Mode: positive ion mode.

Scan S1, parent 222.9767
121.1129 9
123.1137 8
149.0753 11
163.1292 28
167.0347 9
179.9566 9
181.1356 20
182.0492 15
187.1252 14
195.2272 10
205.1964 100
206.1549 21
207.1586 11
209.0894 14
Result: Reads as inorganic or metal-containing ion. A better scan would help confirm this. tR 79.3 min.

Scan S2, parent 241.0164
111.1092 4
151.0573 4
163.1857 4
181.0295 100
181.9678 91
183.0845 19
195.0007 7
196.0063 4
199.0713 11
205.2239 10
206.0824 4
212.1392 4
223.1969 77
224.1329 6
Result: Reads as inorganic or metal-containing ion. A better scan would help confirm this. tR 79.3 min.

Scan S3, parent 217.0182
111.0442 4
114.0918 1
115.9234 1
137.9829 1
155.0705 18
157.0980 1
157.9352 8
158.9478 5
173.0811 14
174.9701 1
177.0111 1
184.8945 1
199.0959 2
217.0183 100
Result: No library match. No formula scored well. Low-mass fragments fit 111.0442 C6H7O2+. tR 79.7 min.

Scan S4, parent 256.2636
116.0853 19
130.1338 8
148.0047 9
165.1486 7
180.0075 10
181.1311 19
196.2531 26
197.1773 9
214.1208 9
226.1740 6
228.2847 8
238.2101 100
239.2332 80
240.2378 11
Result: Tentative composition C16H34NO+. A better scan would help confirm this. Much of the strong signal is not assigned to this ion. tR 79.5 min.

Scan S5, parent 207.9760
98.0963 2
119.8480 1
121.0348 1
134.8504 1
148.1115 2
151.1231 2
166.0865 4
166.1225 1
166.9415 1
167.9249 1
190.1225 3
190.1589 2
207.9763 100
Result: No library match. No formula scored well. tR 79.3 min.

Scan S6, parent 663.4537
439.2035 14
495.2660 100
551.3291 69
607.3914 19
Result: Tentatively Tris(2,4-di-tert-butylphenyl)phosphate, CC(C)(C)c1ccc(OP(=O)(Oc2ccc(C(C)(C)C)cc2C(C)(C)C)Oc2ccc(C(C)(C)C)cc2C(C)(C)C)c(C(C)(C)C)c1 (C42H63O4P, [M+H]+). Likely class: Organic phosphoric acids and derivatives. tR 79.4 min.
Assigned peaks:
  m/z 607.3914 C38H56O4P+ loss of C4H8
  m/z 551.3291 C34H48O4P+
  m/z 495.2660 C30H40O4P+
  m/z 439.2035 C26H32O4P+
Structure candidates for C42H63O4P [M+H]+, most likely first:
  Tris(2,4-di-tert-butylphenyl)phosphate, CC(C)(C)c1ccc(OP(=O)(Oc2ccc(C(C)(C)C)cc2C(C)(C)C)Oc2ccc(C(C)(C)C)cc2C(C)(C)C)c(C(C)(C)C)c1: 54%
  tris(3,5-ditert-butylphenyl) phosphate, CC(C)(C)c1cc(OP(=O)(Oc2cc(C(C)(C)C)cc(C(C)(C)C)c2)Oc2cc(C(C)(C)C)cc(C(C)(C)C)c2)cc(C(C)(C)C)c1: 4%
  none of these: 42%

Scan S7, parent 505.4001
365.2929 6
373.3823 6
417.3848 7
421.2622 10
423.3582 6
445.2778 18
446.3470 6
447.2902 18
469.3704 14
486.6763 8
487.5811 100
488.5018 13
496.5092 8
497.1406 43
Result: Tentative composition C30H53N2O4+. A better scan would help confirm this. Much of the strong signal is not assigned to this ion. tR 79.2 min.

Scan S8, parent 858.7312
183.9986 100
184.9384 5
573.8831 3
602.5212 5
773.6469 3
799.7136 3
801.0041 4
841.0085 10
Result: Tentative composition C50H101NO7P+. Another ion of the same compound would help confirm this. tR 79.9 min.

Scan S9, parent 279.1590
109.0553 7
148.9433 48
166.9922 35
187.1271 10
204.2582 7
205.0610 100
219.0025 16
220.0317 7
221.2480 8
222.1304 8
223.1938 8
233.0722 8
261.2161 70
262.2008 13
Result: Ion formula C16H23O4+; adduct and structure open. A better scan would help confirm this. Much of the strong signal is not assigned to this ion. tR 79.2 min.

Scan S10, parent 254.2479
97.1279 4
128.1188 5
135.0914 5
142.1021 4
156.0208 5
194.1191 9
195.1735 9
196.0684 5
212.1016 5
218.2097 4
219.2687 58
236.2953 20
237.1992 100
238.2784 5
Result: Ion formula C16H32NO+; adduct and structure open. A better scan would help confirm this. Much of the strong signal is not assigned to this ion. tR 79.3 min.

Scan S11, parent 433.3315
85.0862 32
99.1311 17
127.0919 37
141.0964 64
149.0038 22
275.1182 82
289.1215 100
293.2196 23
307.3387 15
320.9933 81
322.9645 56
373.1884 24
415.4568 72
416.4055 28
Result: Tentative composition C27H45O4+. A better scan would help confirm this. Much of the strong signal is not assigned to this ion. tR 79.7 min.

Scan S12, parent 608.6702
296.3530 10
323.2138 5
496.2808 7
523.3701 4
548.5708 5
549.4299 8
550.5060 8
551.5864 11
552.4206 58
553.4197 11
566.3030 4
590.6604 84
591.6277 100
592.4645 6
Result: Tentative composition C41H86NO+. tR 79.6 min.

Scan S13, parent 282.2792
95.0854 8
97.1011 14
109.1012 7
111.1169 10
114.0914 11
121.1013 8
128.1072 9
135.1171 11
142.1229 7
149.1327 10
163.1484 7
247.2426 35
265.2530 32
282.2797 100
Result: Tentatively the lipid FA 18:1 amide (C18H35NO, [M+H]+). tR 79.8 min.
Assigned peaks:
  m/z 282.2797 precursor
  m/z 265.2530 C18H33O+ loss of NH3
  m/z 247.2426 C18H31+ loss of H2O + NH3
  m/z 149.1327 C11H17+
  m/z 142.1229 C8H16NO+
  m/z 135.1171 C10H15+
  m/z 128.1072 C7H14NO+
  m/z 121.1013 C9H13+
  m/z 114.0914 C6H12NO+
  m/z 111.1169 C8H15+
  m/z 109.1012 C8H13+
  m/z 97.1011 C7H13+
  m/z 95.0854 C7H11+

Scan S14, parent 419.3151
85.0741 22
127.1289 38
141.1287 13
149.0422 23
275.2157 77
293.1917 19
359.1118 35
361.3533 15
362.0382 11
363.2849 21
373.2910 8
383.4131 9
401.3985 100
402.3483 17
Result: Tentative composition C26H43O4+. Much of the strong signal is not assigned to this ion. tR 79.6 min.

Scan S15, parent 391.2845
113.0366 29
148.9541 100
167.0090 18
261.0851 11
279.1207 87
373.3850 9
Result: Tentative composition C24H39O4+. A better scan would help confirm this. Much of the strong signal is not assigned to this ion. tR 79.9 min.

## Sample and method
Source: Homo sapiens
MS platform: LTQ Orbitrap Velos
Study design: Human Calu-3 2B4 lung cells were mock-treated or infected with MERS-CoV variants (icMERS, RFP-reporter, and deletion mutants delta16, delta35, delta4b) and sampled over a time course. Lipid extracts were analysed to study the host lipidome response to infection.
This injection: treatment: MERS-CoV delta4b mutant infection; method: lipidomics, positive mode; time: 7 hours; material: Calu-3 2B4 cells
Study: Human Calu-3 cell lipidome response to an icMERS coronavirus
